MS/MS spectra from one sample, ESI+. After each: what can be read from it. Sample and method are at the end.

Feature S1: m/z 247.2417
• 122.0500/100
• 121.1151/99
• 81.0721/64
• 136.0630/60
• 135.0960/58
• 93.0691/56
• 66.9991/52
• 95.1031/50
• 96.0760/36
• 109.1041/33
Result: Tentative composition C18H31+. This ion alone may not settle the call. Much of the strong signal is not assigned to this ion. Retention 17.8 min.

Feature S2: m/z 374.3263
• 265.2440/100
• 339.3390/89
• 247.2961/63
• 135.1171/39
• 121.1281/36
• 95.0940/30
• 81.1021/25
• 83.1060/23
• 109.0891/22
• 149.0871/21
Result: Composition C21H44NO4+; not identified further. A better scan would help confirm this. Much of the strong signal is not assigned to this ion. Retention 17.7 min.

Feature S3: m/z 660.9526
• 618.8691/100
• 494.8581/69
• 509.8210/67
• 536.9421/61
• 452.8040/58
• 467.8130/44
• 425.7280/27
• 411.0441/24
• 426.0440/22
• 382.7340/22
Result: Reads as inorganic or metal-containing ion. Estimated probability 0.65. Retention 17.7 min.

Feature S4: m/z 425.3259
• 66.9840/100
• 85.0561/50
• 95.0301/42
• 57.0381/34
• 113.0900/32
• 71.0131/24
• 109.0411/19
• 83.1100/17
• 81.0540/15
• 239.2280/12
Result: Composition C25H45O5+; not identified further. A better scan would help confirm this. Much of the strong signal is not assigned to this ion. Retention 17.8 min.

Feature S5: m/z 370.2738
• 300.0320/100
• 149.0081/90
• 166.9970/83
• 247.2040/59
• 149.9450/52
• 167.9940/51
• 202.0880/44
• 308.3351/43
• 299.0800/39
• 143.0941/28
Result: Formula: undetermined. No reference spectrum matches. Retention 17.7 min.

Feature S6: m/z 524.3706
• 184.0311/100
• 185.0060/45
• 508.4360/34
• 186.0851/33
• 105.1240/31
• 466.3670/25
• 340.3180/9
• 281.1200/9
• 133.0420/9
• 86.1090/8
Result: Composition C26H55NO7P+; not identified further. A better scan would help confirm this. Much of the strong signal is not assigned to this ion. Retention 17.8 min.

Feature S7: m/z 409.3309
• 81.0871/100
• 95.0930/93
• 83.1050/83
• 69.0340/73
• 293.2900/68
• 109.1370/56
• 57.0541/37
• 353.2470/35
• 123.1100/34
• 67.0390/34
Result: Composition C25H45O4+; not identified further. A better scan would help confirm this. Much of the strong signal is not assigned to this ion. Retention 17.8 min.

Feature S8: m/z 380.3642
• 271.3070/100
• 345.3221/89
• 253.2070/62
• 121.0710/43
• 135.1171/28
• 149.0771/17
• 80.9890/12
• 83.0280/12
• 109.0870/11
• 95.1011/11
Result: Formula: undetermined. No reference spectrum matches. Retention 17.7 min.

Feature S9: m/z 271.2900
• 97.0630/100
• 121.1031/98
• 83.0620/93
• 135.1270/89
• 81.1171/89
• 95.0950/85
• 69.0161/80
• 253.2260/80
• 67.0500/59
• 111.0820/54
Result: Formula: undetermined. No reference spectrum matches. Retention 17.7 min.

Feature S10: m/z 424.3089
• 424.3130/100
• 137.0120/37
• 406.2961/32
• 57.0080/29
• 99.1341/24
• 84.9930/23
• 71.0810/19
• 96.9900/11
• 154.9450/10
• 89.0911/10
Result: Losses from the precursor: H2O to 406.2961. Formula: undetermined. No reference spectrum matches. Retention 17.8 min.

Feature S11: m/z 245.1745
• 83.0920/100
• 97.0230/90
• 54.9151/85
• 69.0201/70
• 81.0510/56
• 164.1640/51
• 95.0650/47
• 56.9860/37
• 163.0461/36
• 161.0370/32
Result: Tentative composition C13H25O4+. This ion alone may not settle the call. Much of the strong signal is not assigned to this ion. Retention 17.8 min.

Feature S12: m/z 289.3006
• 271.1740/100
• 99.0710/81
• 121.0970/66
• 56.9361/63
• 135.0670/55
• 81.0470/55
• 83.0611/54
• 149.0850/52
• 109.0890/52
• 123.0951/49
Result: Formula: undetermined. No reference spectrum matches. Retention 17.7 min.

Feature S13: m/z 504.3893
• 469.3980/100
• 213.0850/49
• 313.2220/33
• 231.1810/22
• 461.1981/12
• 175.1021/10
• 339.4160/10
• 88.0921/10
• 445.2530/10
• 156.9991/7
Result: Composition C27H54NO7+; not identified further. A better scan would help confirm this. Much of the strong signal is not assigned to this ion. Retention 17.8 min.

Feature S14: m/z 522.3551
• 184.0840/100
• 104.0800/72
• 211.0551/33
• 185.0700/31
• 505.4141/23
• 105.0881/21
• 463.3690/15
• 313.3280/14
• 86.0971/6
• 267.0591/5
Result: Composition C26H53NO7P+; not identified further. A better scan would help confirm this. Much of the strong signal is not assigned to this ion. Retention 17.8 min.

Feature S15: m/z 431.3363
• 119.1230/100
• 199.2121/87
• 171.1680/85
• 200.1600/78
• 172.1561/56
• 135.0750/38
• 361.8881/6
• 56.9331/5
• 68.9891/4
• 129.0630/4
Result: Tentative composition C24H47O6+. A better scan would help confirm this. Much of the strong signal is not assigned to this ion. Retention 17.7 min.

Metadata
Sample origin: Homo sapiens
Acquired on: Orbitrap Eclipse
Preparation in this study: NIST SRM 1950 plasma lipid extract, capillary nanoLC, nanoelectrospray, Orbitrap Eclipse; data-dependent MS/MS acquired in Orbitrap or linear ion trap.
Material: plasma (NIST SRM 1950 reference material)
Method: MS/MS in quadrupole linear ion trap
Project: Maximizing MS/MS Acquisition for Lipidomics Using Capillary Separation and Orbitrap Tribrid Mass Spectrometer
